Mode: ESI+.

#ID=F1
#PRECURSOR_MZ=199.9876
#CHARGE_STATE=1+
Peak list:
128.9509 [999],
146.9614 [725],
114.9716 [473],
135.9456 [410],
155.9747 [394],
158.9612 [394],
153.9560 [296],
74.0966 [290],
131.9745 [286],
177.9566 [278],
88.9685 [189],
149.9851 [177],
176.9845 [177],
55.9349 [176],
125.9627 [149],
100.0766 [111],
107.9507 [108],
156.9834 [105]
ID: Likely inorganic or metal-containing ion. RT = 0.1 min

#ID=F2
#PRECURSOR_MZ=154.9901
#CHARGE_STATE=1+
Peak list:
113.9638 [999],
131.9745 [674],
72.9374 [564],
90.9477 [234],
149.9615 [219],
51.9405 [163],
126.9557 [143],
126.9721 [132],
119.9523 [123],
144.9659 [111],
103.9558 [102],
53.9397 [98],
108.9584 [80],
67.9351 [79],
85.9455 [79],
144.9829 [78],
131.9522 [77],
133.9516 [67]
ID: Likely inorganic or metal-containing ion. RT = 0.2 min

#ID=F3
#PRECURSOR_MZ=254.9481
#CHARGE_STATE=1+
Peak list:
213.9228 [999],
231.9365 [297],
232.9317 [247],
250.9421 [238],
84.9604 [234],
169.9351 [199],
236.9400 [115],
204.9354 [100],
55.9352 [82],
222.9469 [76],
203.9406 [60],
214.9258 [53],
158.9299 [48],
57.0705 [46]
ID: Likely inorganic or metal-containing ion. RT = 0.2 min

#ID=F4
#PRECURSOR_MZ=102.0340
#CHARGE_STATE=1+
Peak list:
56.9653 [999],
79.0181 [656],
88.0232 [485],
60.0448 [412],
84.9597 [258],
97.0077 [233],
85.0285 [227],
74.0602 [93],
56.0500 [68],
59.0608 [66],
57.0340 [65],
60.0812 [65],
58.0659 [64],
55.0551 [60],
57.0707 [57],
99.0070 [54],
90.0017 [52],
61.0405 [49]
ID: No confident match or formula. RT = 0.2 min

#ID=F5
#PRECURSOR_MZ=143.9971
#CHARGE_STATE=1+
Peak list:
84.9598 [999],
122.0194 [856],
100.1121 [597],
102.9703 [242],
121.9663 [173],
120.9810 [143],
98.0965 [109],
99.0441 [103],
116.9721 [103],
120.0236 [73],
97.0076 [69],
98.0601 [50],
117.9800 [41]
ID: Likely inorganic or metal-containing ion. A better scan would help confirm this. RT = 0.2 min

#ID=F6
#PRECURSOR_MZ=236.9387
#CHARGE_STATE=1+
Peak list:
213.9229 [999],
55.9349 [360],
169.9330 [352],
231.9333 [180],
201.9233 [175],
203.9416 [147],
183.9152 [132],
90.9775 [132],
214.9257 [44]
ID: Likely inorganic or metal-containing ion. RT = 0.2 min

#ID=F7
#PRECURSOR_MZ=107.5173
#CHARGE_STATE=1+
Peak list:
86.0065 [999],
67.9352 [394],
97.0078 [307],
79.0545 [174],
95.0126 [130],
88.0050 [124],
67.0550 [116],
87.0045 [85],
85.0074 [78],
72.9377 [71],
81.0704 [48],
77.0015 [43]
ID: Unknown. RT = 0.2 min

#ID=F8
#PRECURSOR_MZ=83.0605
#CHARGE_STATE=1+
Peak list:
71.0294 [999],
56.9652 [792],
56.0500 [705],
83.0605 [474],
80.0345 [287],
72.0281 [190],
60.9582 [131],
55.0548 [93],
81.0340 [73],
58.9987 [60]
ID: Composition C4H7N2+; not identified further. A better scan would help confirm this. Much of the strong signal is not assigned to this ion. RT = 0.2 min

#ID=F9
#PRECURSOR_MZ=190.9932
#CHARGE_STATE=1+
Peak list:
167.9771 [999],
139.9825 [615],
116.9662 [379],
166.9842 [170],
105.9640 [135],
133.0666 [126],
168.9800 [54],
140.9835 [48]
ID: Likely inorganic or metal-containing ion. RT = 0.2 min

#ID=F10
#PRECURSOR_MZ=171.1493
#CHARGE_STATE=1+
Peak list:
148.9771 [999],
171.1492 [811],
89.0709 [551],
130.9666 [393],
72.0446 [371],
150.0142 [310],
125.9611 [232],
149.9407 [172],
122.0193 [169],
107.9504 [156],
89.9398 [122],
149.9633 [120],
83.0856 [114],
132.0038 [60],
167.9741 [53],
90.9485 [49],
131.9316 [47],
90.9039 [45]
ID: Ion formula probably C9H19N2O+. Much of the strong signal is not assigned to this ion. RT = 0.2 min

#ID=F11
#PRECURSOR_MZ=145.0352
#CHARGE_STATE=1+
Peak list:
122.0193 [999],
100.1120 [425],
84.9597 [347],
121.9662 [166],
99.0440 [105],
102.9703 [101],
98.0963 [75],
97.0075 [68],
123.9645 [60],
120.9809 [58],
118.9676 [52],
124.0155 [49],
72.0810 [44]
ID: No annotation. RT = 0.2 min

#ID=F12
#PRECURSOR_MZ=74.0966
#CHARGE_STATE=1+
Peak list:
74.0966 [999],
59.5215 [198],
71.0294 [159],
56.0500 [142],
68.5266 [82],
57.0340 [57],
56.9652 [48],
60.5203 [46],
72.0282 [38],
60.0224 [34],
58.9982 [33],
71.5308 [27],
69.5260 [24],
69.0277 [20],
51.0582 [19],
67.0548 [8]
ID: Ion formula probably C4H12N+. RT = 0.3 min

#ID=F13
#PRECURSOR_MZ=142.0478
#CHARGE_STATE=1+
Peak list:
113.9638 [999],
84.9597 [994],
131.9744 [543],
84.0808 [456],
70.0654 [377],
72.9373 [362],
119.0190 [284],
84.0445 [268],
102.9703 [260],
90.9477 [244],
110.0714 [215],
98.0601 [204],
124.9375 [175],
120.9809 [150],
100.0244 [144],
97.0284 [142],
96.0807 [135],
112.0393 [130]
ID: Composition C4H9NNaO3+; not identified further. Another ion of the same compound would help confirm this. Much of the strong signal is not assigned to this ion. RT = 0.3 min

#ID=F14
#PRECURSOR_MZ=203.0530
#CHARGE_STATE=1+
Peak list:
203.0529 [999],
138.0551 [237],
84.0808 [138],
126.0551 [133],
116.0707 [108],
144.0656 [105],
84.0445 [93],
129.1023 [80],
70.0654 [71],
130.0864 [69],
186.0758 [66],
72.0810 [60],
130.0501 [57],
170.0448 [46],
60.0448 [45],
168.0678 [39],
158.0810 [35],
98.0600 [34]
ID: Fragments with one fitting formula: 130.0501 C5H8NO3+, 84.0445 C4H6NO+, 60.0448 C2H6NO+. RT = 0.3 min

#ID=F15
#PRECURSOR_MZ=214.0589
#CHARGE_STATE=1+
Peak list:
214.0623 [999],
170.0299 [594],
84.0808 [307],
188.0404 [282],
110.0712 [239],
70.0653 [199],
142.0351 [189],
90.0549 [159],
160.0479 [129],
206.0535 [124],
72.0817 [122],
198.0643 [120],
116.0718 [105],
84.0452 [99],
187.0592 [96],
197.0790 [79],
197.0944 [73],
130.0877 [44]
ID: Fragments with one fitting formula: 90.0549 C3H8NO2+, 84.0452 C4H6NO+. RT = 0.3 min

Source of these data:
Species: Mus musculus
Instrument: Q-Exactive
Preparation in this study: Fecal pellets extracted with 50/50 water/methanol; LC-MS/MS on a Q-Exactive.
Sample metadata: extract: 50/50 water/methanol; cage: 11; medium: high-fat diet; material: feces; genotype: LDLR knockout; setting: On counter; time: collection 2; latitude and longitude as deposited: 32.84 N, 117.26 W; dose: 4 weeks; treatment: room air control
Title: Mouse Fecal Metabolites
MassIVE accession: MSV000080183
